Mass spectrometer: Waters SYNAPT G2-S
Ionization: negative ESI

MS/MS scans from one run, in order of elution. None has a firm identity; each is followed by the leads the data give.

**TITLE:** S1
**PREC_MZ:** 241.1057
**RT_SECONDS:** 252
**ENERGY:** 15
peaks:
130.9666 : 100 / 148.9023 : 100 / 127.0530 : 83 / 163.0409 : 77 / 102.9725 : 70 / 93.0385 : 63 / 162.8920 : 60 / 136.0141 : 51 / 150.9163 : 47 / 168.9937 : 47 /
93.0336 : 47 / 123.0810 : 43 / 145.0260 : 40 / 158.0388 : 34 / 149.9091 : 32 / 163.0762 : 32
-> Tentative composition C12H17O5-. This scan alone may not settle the call. Some main peaks are unassigned, so the spectrum may be mixed.

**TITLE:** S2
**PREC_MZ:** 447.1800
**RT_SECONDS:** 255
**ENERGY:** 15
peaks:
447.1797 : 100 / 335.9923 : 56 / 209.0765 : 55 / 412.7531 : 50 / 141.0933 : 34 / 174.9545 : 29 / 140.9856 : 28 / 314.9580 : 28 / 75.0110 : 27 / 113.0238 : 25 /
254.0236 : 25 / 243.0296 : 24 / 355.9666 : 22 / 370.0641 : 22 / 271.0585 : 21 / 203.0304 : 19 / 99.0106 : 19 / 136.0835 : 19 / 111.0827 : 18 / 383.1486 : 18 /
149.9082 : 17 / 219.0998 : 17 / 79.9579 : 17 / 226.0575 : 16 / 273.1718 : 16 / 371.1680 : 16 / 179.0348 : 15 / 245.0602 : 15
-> Unassigned.

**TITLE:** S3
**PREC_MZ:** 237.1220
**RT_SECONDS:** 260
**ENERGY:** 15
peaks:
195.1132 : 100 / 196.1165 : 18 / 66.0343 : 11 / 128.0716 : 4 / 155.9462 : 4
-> C12H17N2O3-; most likely C12H18N2O3 as [M-H]-. No structure assigned. Likely class: Carboxylic acids and derivatives. (p = 0.80).
Peaks:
  66.0343: C4H4N-
  128.0716: C6H10NO2-
  195.1132: C10H15N2O2-
Structure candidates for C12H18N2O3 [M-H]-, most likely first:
  0.20 CC(=O)NC(CCCCn1cccc1)C(=O)O (in silico)
  0.80 none of these

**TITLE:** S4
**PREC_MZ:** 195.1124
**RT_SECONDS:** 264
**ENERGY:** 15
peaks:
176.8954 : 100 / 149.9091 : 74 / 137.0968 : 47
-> Tentative composition C10H15N2O2-. This scan alone may not settle the call. Some main peaks are unassigned, so the spectrum may be mixed.

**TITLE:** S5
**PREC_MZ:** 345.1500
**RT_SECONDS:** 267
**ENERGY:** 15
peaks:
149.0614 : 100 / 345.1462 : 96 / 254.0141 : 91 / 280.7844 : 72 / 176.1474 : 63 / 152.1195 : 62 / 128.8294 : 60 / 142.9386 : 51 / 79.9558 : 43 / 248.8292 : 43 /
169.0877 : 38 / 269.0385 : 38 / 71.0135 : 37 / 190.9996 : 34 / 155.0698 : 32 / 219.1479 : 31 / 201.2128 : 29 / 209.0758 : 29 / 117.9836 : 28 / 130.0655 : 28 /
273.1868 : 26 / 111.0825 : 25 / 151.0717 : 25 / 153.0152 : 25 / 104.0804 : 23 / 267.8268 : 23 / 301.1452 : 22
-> Not annotated.

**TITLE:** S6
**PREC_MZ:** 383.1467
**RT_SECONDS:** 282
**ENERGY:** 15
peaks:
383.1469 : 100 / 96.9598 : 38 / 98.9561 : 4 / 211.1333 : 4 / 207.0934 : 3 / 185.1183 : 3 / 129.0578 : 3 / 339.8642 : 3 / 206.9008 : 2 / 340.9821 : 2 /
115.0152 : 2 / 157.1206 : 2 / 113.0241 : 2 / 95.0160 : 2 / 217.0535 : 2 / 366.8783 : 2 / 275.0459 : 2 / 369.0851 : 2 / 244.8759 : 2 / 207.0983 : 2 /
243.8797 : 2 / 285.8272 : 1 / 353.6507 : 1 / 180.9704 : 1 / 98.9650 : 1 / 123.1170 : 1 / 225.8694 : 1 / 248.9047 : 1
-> Tentative composition C15H22F3N2O6-. Another ion of the same compound would help confirm this.

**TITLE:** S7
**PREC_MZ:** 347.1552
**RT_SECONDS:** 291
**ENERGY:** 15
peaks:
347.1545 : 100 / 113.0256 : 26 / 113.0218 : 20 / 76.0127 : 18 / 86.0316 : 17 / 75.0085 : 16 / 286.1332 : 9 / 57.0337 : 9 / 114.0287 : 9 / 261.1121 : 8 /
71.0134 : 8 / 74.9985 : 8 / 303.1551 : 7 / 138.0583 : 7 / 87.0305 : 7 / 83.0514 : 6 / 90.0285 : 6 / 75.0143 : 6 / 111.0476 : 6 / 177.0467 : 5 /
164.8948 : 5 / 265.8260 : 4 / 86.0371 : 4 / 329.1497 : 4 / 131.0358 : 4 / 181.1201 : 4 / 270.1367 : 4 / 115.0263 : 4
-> Not annotated.

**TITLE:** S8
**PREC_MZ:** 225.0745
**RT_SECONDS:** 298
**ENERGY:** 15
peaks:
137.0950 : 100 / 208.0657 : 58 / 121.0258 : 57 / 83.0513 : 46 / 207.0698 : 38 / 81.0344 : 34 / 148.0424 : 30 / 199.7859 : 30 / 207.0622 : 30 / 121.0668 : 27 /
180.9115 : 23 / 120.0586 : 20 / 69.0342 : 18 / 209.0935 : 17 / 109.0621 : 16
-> Tentative composition C11H13O5-. This scan alone may not settle the call. Some main peaks are unassigned, so the spectrum may be mixed.

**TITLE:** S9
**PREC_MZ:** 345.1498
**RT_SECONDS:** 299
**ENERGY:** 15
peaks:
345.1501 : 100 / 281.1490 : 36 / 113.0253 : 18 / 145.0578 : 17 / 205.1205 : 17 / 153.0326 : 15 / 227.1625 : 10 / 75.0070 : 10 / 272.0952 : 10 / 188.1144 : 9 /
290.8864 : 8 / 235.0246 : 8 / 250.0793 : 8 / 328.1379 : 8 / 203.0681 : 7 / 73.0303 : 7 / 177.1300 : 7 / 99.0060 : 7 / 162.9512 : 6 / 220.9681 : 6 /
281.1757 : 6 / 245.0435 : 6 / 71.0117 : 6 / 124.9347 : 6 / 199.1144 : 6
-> Not annotated.

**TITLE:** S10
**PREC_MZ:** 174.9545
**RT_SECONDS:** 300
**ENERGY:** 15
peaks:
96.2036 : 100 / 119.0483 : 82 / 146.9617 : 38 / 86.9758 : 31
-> Reads as inorganic or metal-containing ion. This scan alone may not settle the call. (p = 0.78)

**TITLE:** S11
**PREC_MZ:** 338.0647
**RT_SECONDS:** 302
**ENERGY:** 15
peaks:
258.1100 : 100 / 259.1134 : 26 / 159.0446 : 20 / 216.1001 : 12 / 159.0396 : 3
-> Candidate ion formulas, none certain: C12H21NO4PS2- (62% of fragment height). Precursor loses SO3 to 258.1100.

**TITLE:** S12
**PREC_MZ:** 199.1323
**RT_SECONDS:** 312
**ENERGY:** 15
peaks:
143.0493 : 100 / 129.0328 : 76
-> Tentative composition C11H19O3-. May be an in-source fragment. Some main peaks are unassigned, so the spectrum may be mixed.

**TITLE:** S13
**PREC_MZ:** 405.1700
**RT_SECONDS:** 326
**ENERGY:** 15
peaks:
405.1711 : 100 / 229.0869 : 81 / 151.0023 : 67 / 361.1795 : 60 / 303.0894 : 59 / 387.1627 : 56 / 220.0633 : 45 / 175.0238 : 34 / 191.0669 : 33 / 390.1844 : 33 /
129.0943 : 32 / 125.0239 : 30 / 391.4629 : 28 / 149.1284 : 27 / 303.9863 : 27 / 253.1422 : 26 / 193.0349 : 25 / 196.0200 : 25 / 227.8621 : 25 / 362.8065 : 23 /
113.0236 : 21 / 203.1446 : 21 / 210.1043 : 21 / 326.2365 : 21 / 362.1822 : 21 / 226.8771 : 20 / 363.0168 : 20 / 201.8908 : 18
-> Precursor loses CO2 to 361.1795.

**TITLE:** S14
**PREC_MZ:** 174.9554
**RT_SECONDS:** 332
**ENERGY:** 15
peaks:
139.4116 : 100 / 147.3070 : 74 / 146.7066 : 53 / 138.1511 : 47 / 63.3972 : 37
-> Tentative composition CH5O6P2-. This scan alone may not settle the call. Some main peaks are unassigned, so the spectrum may be mixed.

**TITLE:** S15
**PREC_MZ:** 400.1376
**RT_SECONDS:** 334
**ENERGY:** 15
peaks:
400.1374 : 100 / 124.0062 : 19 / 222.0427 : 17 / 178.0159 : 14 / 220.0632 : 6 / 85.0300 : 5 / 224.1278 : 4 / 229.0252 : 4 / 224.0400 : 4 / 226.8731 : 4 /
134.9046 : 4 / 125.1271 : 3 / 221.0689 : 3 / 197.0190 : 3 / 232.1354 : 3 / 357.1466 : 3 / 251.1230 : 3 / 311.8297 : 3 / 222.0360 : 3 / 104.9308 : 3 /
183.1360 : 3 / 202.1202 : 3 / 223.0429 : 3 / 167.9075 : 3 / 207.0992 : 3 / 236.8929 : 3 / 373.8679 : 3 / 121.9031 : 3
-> Not annotated.
